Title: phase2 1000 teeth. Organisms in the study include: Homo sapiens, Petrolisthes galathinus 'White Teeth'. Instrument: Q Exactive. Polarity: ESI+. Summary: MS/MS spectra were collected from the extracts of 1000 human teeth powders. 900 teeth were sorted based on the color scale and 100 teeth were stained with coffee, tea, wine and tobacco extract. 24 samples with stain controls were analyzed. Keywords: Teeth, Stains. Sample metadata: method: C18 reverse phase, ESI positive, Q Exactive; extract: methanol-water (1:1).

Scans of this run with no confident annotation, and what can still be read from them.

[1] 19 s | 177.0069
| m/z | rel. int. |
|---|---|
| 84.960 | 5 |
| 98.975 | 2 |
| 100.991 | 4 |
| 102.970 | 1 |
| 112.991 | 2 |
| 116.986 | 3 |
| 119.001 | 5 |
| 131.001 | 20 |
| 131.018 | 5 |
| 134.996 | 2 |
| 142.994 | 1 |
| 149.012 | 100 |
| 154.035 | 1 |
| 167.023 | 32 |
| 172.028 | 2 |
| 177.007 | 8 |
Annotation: Likely metal adduct ion.

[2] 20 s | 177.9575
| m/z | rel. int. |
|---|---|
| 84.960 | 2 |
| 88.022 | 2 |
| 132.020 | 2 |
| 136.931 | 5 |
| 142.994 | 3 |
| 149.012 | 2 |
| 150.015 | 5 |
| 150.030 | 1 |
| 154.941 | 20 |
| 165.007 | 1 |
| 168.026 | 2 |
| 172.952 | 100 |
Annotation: Likely inorganic or metal-containing ion.

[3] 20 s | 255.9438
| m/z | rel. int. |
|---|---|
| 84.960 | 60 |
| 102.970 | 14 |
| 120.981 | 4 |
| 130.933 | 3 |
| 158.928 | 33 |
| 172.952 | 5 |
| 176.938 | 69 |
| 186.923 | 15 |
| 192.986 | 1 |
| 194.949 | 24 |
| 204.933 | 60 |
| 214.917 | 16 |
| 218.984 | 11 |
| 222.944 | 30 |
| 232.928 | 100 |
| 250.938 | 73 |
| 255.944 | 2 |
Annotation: Likely inorganic or metal-containing ion.

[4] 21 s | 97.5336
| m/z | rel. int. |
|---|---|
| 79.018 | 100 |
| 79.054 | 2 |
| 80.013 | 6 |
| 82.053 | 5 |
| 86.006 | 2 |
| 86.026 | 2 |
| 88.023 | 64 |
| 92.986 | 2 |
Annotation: Formula: undetermined. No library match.

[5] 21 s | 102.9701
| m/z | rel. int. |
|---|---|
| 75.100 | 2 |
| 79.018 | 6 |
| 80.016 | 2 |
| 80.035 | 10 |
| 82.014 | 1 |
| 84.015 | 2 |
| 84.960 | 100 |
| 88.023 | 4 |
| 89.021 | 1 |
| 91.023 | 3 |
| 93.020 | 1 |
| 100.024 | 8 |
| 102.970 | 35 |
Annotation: Losses from the precursor: H2O to 84.960. Formula: undetermined. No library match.

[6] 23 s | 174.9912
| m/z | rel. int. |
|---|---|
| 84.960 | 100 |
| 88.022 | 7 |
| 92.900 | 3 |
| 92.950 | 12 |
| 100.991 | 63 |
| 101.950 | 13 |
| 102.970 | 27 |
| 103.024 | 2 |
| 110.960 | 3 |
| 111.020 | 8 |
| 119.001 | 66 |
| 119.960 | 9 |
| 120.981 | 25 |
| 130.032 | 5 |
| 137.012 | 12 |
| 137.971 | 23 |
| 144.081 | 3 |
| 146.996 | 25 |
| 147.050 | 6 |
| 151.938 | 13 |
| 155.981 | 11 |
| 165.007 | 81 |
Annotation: Likely calcium adduct ion: CaC4H7O5+.

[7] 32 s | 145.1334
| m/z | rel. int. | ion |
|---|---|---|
| 81.014 | 4 |  |
| 81.070 | 2 |  |
| 84.960 | 14 |  |
| 85.028 | 2 |  |
| 85.065 | 1 |  |
| 85.963 | 4 |  |
| 86.060 | 1 |  |
| 86.096 | 3 |  |
| 90.020 | 4 |  |
| 97.007 | 1 |  |
| 99.044 | 2 |  |
| 100.039 | 1 |  |
| 100.076 | 100 | C5H10NO+ |
| 100.112 | 8 | C6H14N+ |
| 102.970 | 4 |  |
| 103.050 | 2 |  |
| 120.981 | 4 |  |
| 121.966 | 7 |  |
| 122.019 | 17 |  |
| 127.075 | 2 |  |
| 135.008 | 2 |  |
| 145.133 | 1 | precursor |
Annotation: C7H17N2O+; most likely C7H16N2O as [M+H]+. No structure assigned.

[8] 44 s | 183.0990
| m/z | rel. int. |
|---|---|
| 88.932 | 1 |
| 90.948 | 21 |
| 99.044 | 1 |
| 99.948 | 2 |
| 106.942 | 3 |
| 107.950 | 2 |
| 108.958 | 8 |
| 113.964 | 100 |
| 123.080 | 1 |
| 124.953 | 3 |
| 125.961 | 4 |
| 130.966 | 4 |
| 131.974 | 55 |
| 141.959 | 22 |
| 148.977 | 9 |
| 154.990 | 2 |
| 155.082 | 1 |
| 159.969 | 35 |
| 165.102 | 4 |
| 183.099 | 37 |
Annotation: Likely inorganic or metal-containing ion. This scan alone may not settle the call.

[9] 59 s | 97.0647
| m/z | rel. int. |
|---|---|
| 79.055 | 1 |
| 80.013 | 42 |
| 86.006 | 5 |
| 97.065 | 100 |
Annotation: Best ion formula, uncertain: C6H9O+.

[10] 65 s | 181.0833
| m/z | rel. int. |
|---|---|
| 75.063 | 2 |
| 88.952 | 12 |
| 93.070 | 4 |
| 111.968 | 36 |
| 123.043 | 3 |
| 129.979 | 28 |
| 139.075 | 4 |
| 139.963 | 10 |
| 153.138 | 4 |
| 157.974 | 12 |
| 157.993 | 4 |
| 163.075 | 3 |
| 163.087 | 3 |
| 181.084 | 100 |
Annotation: Ion formula C8H14NaO3+; adduct and structure open. Another ion of the same compound would help confirm this.

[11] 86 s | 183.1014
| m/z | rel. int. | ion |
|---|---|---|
| 81.070 | 10 | C6H9+ |
| 90.948 | 25 |  |
| 93.070 | 18 | C7H9+ |
| 95.085 | 19 | C7H11+ |
| 97.065 | 24 | C6H9O+ |
| 99.044 | 58 | C5H7O2+ |
| 109.101 | 7 | C8H13+ |
| 113.964 | 100 |  |
| 119.085 | 11 | C9H11+ |
| 123.080 | 28 | C8H11O+ |
| 125.060 | 50 | C7H9O2+ |
| 127.075 | 11 | C7H11O2+ |
| 131.974 | 58 |  |
| 137.096 | 30 | C9H13O+ |
| 141.091 | 7 | C8H13O2+ |
| 141.959 | 24 |  |
| 147.080 | 12 | C10H11O+ |
| 148.977 | 9 |  |
| 155.107 | 18 | C9H15O2+ |
| 159.969 | 39 |  |
| 165.091 | 40 | C10H13O2+ |
| 183.101 | 36 | precursor |
Annotation: C10H15O3+; most likely C10H14O3 as [M+H]+. No structure assigned.

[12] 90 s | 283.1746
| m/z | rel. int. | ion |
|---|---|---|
| 87.044 | 1 |  |
| 89.060 | 100 | C4H9O2+ (*CCOCCO) |
| 107.070 | 4 |  |
| 133.086 | 41 | C6H13O3+ (*CCOCCOCCO) |
| 177.112 | 6 | C8H17O4+ (*CCOCCOCCOCCO) |
| 265.141 | 2 |  |
| 283.176 | 7 | precursor |
Annotation: [M+H]+ of C12H26O7, probably Hexaethylene glycol, OCCOCCOCCOCCOCCOCCO. Class: Organooxygen compounds.
Possible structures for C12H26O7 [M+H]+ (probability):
- 0.83 Hexaethylene glycol, OCCOCCOCCOCCOCCOCCO
- 0.17 something else

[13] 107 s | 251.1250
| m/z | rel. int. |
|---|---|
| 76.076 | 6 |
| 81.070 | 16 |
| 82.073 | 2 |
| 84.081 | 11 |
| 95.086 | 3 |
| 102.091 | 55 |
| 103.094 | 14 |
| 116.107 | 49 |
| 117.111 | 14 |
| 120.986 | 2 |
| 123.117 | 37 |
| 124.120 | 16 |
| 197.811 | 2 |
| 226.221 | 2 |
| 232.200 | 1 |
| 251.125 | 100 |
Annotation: Low-mass fragments fit 123.117 C9H15+, 84.081 C5H10N+, 81.070 C6H9+, 76.076 C3H10NO+. Formula: undetermined. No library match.

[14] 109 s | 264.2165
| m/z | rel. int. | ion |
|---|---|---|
| 81.070 | 4 |  |
| 87.044 | 4 |  |
| 93.070 | 12 | C7H9+ |
| 95.085 | 9 | C7H11+ |
| 97.065 | 12 | C6H9O+ |
| 99.080 | 11 | C6H11O+ |
| 102.091 | 15 |  |
| 123.117 | 9 | C9H15+ |
| 137.132 | 8 | C10H17+ |
| 144.102 | 15 |  |
| 147.117 | 4 |  |
| 153.127 | 3 |  |
| 165.128 | 12 | C11H17O+ |
| 183.138 | 100 | C11H19O2+ |
| 201.148 | 56 | C11H21O3+ |
| 216.910 | 2 |  |
| 219.159 | 12 | C11H23O4+ |
| 264.216 | 2 | precursor |
Annotation: Best ion formula, uncertain: C13H30NO4+.

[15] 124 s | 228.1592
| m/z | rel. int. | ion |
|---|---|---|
| 81.070 | 53 | C6H9+ |
| 84.081 | 53 | C5H10N+ |
| 102.091 | 44 | C5H12NO+ |
| 104.885 | 40 |  |
| 116.107 | 60 | C6H14NO+ |
| 123.080 | 80 | C8H11O+ |
| 123.117 | 65 | C9H15+ |
| 124.084 | 100 |  |
| 134.055 | 54 |  |
| 147.080 | 66 | C10H11O+ |
| 184.191 | 41 |  |
| 193.086 | 73 |  |
Annotation: Best ion formula, uncertain: C12H22NO3+.

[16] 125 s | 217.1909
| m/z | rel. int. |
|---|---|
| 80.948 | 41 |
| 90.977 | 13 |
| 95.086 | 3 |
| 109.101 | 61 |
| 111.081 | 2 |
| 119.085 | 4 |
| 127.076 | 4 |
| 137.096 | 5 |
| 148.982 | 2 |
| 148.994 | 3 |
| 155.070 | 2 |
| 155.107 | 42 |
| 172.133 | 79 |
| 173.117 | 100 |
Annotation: Ion formula C11H25N2O2+; adduct and structure open. This scan alone may not settle the call. Some main peaks are unassigned, so the spectrum may be mixed.

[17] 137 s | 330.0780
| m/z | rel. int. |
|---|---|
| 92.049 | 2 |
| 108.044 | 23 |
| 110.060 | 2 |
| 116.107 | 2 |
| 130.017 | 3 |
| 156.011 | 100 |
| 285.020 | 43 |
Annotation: Losses from the precursor: C2H7N to 285.020. Candidate ion formulas, none certain: C17H16NO4S+ (93% of fragment height). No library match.

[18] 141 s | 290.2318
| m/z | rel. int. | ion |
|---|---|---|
| 99.044 | 9 | C5H7O2+ |
| 99.080 | 6 | C6H11O+ |
| 102.091 | 5 |  |
| 107.085 | 5 | C8H11+ |
| 109.101 | 59 | C8H13+ |
| 121.101 | 6 | C9H13+ |
| 123.080 | 14 | C8H11O+ |
| 123.117 | 8 | C9H15+ |
| 127.075 | 8 | C7H11O2+ |
| 127.112 | 62 | C8H15O+ |
| 133.101 | 7 | C10H13+ |
| 149.133 | 10 | C11H17+ |
| 151.112 | 28 | C10H15O+ |
| 167.143 | 6 |  |
| 169.122 | 7 |  |
| 173.132 | 9 | C13H17+ |
| 185.082 | 26 |  |
| 191.143 | 18 | C13H19O+ |
| 209.154 | 69 | C13H21O2+ |
| 220.051 | 20 |  |
| 227.164 | 100 | C13H23O3+ |
| 290.232 | 15 | precursor |
Annotation: C15H32NO4+; most likely C15H28O4 as [M+NH4]+. No structure assigned.

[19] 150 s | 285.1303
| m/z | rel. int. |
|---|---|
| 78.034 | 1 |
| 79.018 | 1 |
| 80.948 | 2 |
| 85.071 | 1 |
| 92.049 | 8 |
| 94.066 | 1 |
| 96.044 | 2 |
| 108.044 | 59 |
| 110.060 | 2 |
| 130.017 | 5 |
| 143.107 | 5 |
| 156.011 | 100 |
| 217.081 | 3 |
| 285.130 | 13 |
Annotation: Ion formula C12H22NaO6+; adduct and structure open. Another ion of the same compound would help confirm this. Some main peaks are unassigned, so the spectrum may be mixed.

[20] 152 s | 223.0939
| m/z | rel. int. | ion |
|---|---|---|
| 89.090 | 1 |  |
| 95.086 | 1 | C7H11+ |
| 99.080 | 1 | C6H11O+ |
| 109.065 | 1 | C7H9O+ |
| 123.080 | 13 | C8H11O+ |
| 137.096 | 1 | C9H13O+ |
| 145.101 | 1 |  |
| 161.131 | 1 |  |
| 163.112 | 2 |  |
| 165.091 | 6 | C10H13O2+ |
| 199.239 | 1 |  |
| 205.084 | 3 | C10H14NaO3+ |
| 205.122 | 1 |  |
| 223.094 | 100 | precursor |
Annotation: Best ion formula, uncertain: C10H16NaO4+.
Possible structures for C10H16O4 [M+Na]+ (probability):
- 0.11 2-ethoxycarbonylcyclohexane-1-carboxylic acid, CCOC(=O)C1CCCCC1C(=O)O
- 0.89 something else

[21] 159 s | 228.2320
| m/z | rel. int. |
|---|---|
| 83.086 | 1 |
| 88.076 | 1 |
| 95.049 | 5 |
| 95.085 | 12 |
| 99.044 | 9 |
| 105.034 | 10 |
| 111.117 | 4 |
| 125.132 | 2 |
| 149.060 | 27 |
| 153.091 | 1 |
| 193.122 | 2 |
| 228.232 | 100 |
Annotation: Ion formula C14H30NO+; adduct and structure open. This scan alone may not settle the call.

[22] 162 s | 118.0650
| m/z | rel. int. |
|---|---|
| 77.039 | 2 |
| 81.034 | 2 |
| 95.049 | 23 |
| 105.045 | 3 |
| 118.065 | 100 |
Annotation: Best ion formula, uncertain: C8H8N+.
